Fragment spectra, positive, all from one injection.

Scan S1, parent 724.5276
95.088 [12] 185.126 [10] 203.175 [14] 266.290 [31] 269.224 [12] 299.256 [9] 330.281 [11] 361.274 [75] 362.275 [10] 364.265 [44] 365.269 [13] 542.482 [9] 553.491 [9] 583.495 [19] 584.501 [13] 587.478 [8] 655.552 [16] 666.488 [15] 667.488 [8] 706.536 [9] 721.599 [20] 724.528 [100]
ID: Composition C41H75NO7P+; not identified further. Elutes at 829 s.

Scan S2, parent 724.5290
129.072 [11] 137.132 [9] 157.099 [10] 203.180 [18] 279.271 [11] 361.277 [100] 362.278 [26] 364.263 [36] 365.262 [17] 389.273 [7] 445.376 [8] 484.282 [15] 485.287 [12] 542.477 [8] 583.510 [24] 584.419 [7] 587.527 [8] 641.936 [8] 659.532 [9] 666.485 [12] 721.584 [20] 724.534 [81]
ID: Losses from the precursor: C2H8NO4P to 583.510. Fragments with one fitting formula: 137.132 C10H17+. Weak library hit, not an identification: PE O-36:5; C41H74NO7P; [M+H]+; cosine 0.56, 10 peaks. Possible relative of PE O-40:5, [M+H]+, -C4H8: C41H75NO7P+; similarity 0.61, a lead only. Elutes at 829 s.

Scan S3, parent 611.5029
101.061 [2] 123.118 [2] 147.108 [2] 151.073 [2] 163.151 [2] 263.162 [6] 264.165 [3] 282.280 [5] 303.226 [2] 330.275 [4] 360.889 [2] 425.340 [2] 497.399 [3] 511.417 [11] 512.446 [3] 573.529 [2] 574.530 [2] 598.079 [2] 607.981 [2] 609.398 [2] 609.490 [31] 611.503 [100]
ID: Tentative composition C40H67O4+. Elutes at 835 s.

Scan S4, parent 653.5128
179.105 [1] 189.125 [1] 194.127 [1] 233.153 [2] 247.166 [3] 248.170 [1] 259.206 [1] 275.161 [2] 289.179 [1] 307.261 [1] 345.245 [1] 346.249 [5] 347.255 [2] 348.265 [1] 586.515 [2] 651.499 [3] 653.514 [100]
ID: Tentative composition C40H70NaO5+. Another ion of the same compound would help confirm this. Confidence 0.55. Elutes at 837 s.
Peaks: m/z 179.105 C9H16NaO2+ | m/z 189.125 C11H18NaO+ | m/z 247.166 C14H24NaO2+ | m/z 259.206 C18H27O+ | m/z 275.161 C15H24NaO3+ | m/z 289.179 C18H25O3+ | m/z 307.261 C18H36NaO2+ | m/z 347.255 C20H36NaO3+ | m/z 653.514 precursor

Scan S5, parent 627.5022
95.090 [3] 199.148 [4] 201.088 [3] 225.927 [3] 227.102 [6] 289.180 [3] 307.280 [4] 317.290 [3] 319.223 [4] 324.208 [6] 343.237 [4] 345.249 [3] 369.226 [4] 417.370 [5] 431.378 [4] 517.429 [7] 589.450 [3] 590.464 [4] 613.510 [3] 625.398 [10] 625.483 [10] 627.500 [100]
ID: Unassigned. Elutes at 841 s.

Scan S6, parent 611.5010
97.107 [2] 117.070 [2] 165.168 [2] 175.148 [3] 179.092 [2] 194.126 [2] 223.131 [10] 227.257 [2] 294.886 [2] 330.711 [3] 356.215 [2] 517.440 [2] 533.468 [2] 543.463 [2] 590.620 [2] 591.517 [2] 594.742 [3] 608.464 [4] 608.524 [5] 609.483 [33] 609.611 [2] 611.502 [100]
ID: Tentative composition C38H68NaO4+. Elutes at 842 s.

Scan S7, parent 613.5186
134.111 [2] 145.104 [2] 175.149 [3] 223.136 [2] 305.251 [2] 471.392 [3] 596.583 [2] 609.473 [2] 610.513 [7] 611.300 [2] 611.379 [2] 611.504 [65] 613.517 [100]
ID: Tentative composition C40H69O4+. Elutes at 847 s.

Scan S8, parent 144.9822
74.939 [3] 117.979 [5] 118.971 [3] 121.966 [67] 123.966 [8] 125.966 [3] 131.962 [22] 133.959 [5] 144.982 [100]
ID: Reads as inorganic or metal-containing ion. Confidence 0.80. Elutes at 851 s.

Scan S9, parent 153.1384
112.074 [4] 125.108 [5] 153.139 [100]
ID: Composition C9H17N2+; not identified further. A better scan would help confirm this. Confidence 0.98. Elutes at 853 s.
Peaks: m/z 125.108 C7H13N2+ (loss of C2H4) | m/z 153.139 precursor

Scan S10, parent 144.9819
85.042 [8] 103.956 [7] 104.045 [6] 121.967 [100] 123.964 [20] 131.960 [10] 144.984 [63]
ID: Reads as inorganic or metal-containing ion. Confidence 0.80. Elutes at 854 s.

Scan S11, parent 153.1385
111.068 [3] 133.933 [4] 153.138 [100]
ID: Tentative composition C9H17N2+. Elutes at 854 s.

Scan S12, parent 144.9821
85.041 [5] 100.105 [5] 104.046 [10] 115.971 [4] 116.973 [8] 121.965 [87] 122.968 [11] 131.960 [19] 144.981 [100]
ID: Reads as inorganic or metal-containing ion. Confidence 0.80. Elutes at 855 s.

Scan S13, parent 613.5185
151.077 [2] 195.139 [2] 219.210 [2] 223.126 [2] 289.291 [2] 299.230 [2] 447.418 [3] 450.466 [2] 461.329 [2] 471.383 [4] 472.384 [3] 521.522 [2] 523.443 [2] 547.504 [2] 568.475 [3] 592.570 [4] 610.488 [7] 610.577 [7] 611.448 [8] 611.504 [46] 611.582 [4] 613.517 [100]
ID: Tentative composition C40H69O4+. Elutes at 856 s.

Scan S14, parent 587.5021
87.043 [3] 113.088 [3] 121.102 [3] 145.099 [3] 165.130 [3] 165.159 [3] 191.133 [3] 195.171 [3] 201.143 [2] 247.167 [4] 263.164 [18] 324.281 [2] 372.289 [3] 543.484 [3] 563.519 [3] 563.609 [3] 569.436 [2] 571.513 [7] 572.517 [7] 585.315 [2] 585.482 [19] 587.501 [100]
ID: Tentative composition C38H67O4+. A better scan would help confirm this. Elutes at 859 s.

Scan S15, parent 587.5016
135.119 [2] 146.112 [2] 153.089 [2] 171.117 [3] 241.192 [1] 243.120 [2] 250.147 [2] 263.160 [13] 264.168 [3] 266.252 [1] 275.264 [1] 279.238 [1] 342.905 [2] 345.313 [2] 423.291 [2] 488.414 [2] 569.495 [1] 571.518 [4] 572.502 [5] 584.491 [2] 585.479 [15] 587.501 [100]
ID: Tentative composition C38H67O4+. A better scan would help confirm this. Elutes at 860 s.

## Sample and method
Organism or sample type: Mus musculus
Mass spectrometer: maXis
Preparation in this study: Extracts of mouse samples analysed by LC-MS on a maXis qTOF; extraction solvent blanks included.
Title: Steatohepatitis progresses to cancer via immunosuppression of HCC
